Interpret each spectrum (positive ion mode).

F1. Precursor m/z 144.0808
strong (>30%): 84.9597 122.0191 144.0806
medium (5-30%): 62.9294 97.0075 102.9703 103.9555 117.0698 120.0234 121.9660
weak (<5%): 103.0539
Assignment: The ion is C10H10N+. This ion alone may not settle the call. Some main peaks are unassigned, so the spectrum may be mixed. Observed at 191 s.

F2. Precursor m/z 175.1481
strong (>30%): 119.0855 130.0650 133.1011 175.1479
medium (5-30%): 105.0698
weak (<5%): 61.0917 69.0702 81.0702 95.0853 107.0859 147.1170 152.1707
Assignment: The ion is C13H19+. Observed at 194 s.

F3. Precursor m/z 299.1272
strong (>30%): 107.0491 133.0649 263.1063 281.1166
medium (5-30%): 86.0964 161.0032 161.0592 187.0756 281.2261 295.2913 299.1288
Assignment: Neutral losses: H2O to 281.1166, 2 H2O to 263.1063. By mass alone: 107.0491 C7H7O+, 86.0964 C5H12N+. Observed at 196 s.

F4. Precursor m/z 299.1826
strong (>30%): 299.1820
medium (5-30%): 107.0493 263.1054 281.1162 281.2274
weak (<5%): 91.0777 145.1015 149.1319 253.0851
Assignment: By mass alone: 149.1319 C11H17+, 145.1015 C11H13+. Observed at 197 s.

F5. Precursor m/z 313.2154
strong (>30%): 313.2149 [C21H29O2+ (precursor)]
medium (5-30%): 85.0652 [C5H9O+] 90.9189 115.1133 126.0911 157.1015 [C12H13+] 158.1114 159.1170 [C12H15+] 211.1479 [C16H19+] 229.1573 295.2046 [C21H27O+]
Assignment: C21H29O2+; most likely C21H28O2 as [M+H]+. No structure assigned. Confidence 0.70. Observed at 200 s.
Structure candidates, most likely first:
  dydrogesterone, CC(=O)C1CCC2C3C=CC4=CC(=O)CCC4(C)C3CCC12C as [M+H]+: 0.49
  Tibolone, C#CC1(O)CCC2C3C(C)CC4=C(CCC(=O)C4)C3CCC21C as [M+H]+: 0.04
  6beta-hydroxyprogesterone, CC(=O)C1CCC2C3CC(O)C4=CC(=O)CCC4(C)C3CCC12C as [M+H-H2O]+: 0.03
  none of these: 0.44

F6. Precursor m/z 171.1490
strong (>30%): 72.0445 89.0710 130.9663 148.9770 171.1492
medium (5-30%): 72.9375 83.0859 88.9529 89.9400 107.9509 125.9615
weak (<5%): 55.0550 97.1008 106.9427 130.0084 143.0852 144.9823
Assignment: Tentative composition C9H19N2O+. Observed at 201 s.

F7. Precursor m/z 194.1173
strong (>30%): 135.0439 [C8H7O2+] 194.1173 [C11H16NO2+ (precursor)]
medium (5-30%): 58.0655 [C3H8N+] 71.9522 111.9682 112.9783 130.9887
weak (<5%): 112.9665 114.8374 118.9524 129.9790 130.9782 133.1009 136.0468 147.1164 157.1014 175.1117
Assignment: C11H16NO2+; most likely C11H16NO2 as [M]+. No structure assigned. Confidence 0.81. Observed at 201 s.
Structure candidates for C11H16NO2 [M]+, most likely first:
  (4-carboxyphenyl)methyl-trimethylazanium, C[N+](C)(C)Cc1ccc(C(=O)O)cc1: 0.48
  (3-carboxyphenyl)methyl-trimethylazanium, C[N+](C)(C)Cc1cccc(C(=O)O)c1: 0.03
  none of these: 0.49

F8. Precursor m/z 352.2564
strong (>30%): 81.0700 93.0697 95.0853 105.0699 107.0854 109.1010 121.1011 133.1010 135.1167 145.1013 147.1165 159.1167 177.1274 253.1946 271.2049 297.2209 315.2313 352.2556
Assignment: By mass alone: 147.1165 C11H15+, 145.1013 C11H13+, 135.1167 C10H15+, 133.1010 C10H13+, 121.1011 C9H13+, 109.1010 C8H13+, 107.0854 C8H11+, 105.0699 C8H9+, 95.0853 C7H11+, 93.0697 C7H9+, 81.0700 C6H9+. Observed at 202 s.

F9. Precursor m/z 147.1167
strong (>30%): 105.0699 [C8H9+] 119.0854 [C9H11+] 123.9641 147.1167 [C11H15+ (precursor)]
medium (5-30%): 64.9276 79.0546 [C6H7+] 84.0446 91.0542 [C7H7+] 119.0489 124.0149 128.9508
weak (<5%): 69.0704 [C5H9+] 81.0700 [C6H9+] 88.9686 119.1210
Assignment: Tentative composition C11H15+. Confidence 0.89. Observed at 202 s.

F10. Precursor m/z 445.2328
strong (>30%): 72.0810 [C4H10N+] 137.0595 [C8H9O2+] 250.1434 [C14H20NO3+] 267.1699 [C14H23N2O3+]
medium (5-30%): 179.0700 [C10H11O3+] 251.1469 268.1724 445.2334 [C24H33N2O6+ (precursor)]
weak (<5%): 249.1593
Assignment: [M+H]+ of C24H32N2O6; best candidate, uncertain: JBIR-94, COc1cc(CCC(=O)NCCCCNC(=O)CCc2ccc(O)c(OC)c2)ccc1O. Class: Phenols. Confidence 0.70. Observed at 202 s.
Structure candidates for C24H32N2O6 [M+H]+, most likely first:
  JBIR-94, COc1cc(CCC(=O)NCCCCNC(=O)CCc2ccc(O)c(OC)c2)ccc1O: 0.70
  none of these: 0.30

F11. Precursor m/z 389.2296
strong (>30%): 371.2189 [C21H32NaO4+] 389.2295 [C21H34NaO5+ (precursor)]
weak (<5%): 372.2225
Assignment: [M+Na]+ of C21H34O5; best candidate, uncertain: Arbaprostil, CCCCCC(C)(O)C=CC1C(O)CC(=O)C1CC=CCCCC(=O)O. Confidence 0.65. Observed at 203 s.
Structure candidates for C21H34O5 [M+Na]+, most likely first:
  Arbaprostil, CCCCCC(C)(O)C=CC1C(O)CC(=O)C1CC=CCCCC(=O)O: 0.65
  Prostaglandin E2 methyl ester, CCCCCC(O)C=CC1C(O)CC(=O)C1CC=CCCCC(=O)OC: 0.04
  CCCCCC(O)C=CC1C(CCCCCCC(=O)O)=C(C=O)CC1O: 0.03
  none of these: 0.28

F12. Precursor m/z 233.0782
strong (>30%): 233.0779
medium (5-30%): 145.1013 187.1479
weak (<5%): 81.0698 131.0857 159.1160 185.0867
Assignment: C11H14NaO4+; most likely C11H14O4 as [M+Na]+. No structure assigned. Observed at 205 s.

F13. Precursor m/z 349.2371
strong (>30%): 349.2371 [C21H33O4+ (precursor)]
medium (5-30%): 107.0854 [C8H11+] 145.1010 [C11H13+] 147.1168 [C11H15+] 159.1167 [C12H15+] 241.1947 [C18H25+] 283.2050 [C20H27O+] 295.2047 [C21H27O+] 301.2155 [C20H29O2+] 313.2155 [C21H29O2+] 331.2259 [C21H31O3+]
weak (<5%): 93.0698 [C7H9+] 105.0697 [C8H9+] 131.0853 [C10H11+] 133.1010 [C10H13+] 157.1013 [C12H13+] 187.1116 [C13H15O+] 277.1950 [C21H25+]
Assignment: [M+H]+ of C21H32O4; best candidate, uncertain: Alfadolone, CC12CC(=O)C3C(CCC4CC(O)CCC43C)C1CCC2C(=O)CO. Class: Steroids and steroid derivatives. Confidence 0.61. Observed at 206 s.
Structure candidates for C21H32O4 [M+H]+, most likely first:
  Alfadolone, CC12CC(=O)C3C(CCC4CC(O)CCC43C)C1CCC2C(=O)CO: 0.61
  CC(=O)C1(O)CCC2C3CCC4CC(O)CCC4(C)C3C(=O)CC21C: 0.07
  CC12CCCCC1CCC1C2C2CC3(C(O)O2)C(C(=O)CO)CCC13: 0.05
  CC12CCC(O)CC1CCC1C2C(=O)CC2(C)C1CCC(=O)C2(C)O: 0.04
  none of these: 0.23

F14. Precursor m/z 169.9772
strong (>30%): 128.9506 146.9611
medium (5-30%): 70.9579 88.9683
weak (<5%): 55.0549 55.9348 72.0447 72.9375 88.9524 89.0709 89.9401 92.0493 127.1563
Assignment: Reads as inorganic or metal-containing ion. Confidence 0.80. Observed at 206 s.

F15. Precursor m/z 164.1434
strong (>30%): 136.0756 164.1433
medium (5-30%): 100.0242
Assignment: The ion is C11H18N+. This scan alone may not settle the call. Observed at 208 s.

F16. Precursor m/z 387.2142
strong (>30%): 387.2139 [C21H32NaO5+ (precursor)]
medium (5-30%): 99.0053 [C2H4NaO3+] 369.2033 [C21H30NaO4+]
weak (<5%): 124.8587 124.9593 168.8127 261.2487 282.8618
Assignment: Tentative composition C21H32NaO5+. Confidence 0.83. Observed at 210 s.

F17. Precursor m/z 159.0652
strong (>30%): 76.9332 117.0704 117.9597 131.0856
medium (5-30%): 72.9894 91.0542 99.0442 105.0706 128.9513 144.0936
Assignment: Tentative composition C7H11O4+. This scan alone may not settle the call. Observed at 211 s.

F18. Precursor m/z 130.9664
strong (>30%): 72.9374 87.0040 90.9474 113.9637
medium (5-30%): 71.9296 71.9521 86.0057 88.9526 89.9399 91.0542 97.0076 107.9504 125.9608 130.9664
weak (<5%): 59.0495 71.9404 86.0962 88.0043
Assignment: Reads as inorganic or metal-containing ion. Confidence 0.80. Observed at 212 s.

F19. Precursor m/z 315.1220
strong (>30%): 107.0491 [C7H7O+] 133.0648 [C9H9O+] 149.0596 [C9H9O2+]
medium (5-30%): 123.0440 [C7H7O2+] 161.0596 [C10H9O2+] 279.1015 [C18H15O3+] 297.1115 [C18H17O4+] 315.1215 [C18H19O5+ (precursor)]
weak (<5%): 79.9187 81.0694 121.0648 165.0553 [C9H9O3+]
Assignment: C18H19O5+; most likely C18H18O5 as [M+H]+. No structure assigned. Class: Furanoid lignans. Confidence 0.99. Observed at 213 s.
Structure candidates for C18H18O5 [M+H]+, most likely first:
  4-Hydroxyenterolactone, O=C1OCC(Cc2cccc(O)c2)C1Cc1ccc(O)c(O)c1: 0.23
  4'-Hydroxyenterolactone, O=C1OCC(Cc2ccc(O)c(O)c2)C1Cc1cccc(O)c1: 0.20
  5-Hydroxyenterolactone, O=C1OCC(Cc2cccc(O)c2)C1Cc1cc(O)cc(O)c1: 0.06
  2'-Hydroxyenterolactone, O=C1OCC(Cc2cccc(O)c2O)C1Cc1cccc(O)c1: 0.05
  none of these: 0.46

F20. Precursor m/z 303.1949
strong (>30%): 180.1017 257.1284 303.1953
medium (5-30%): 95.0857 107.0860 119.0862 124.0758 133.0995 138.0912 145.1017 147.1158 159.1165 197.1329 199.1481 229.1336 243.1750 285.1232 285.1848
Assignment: Tentative composition C19H27O3+. This scan alone may not settle the call. Some main peaks are unassigned, so the spectrum may be mixed. Observed at 215 s.

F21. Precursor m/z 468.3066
strong (>30%): 110.0713 [C5H8N3+] 156.0768 [C6H10N3O2+]
medium (5-30%): 468.3074 [C24H42N3O6+ (precursor)]
weak (<5%): 95.9769 101.8990 107.0479 153.0085 222.0146 278.8796 309.9035 357.2982 366.2261 [C20H32NO5+] 447.3038
Assignment: Tentative composition C24H42N3O6+. Confidence 0.65. Observed at 215 s.

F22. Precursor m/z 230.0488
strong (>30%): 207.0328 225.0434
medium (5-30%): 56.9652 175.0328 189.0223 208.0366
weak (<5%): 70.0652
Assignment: Reads as siloxane background ion. Confidence 0.95. Observed at 219 s.

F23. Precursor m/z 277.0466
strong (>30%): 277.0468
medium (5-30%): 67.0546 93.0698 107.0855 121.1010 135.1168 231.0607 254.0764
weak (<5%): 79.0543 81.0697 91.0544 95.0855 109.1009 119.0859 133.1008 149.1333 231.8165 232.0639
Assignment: Tentative composition C15H10NaO4+. This ion alone may not settle the call. Observed at 219 s.

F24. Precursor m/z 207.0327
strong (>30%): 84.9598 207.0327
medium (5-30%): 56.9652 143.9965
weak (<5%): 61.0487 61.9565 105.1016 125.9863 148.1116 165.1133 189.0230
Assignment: Reads as inorganic or metal-containing ion. Confidence 0.80. Observed at 219 s.

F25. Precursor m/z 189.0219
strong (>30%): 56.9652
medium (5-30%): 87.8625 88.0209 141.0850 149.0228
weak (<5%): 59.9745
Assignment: Reads as inorganic or metal-containing ion. Confidence 0.65. Observed at 220 s.

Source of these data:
Organism: Rattus
MS platform: Q Exactive
Preparation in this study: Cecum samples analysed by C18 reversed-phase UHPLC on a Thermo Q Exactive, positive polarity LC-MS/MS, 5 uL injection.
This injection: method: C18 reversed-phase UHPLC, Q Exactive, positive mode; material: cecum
Dataset: SEED - Rat Cecum
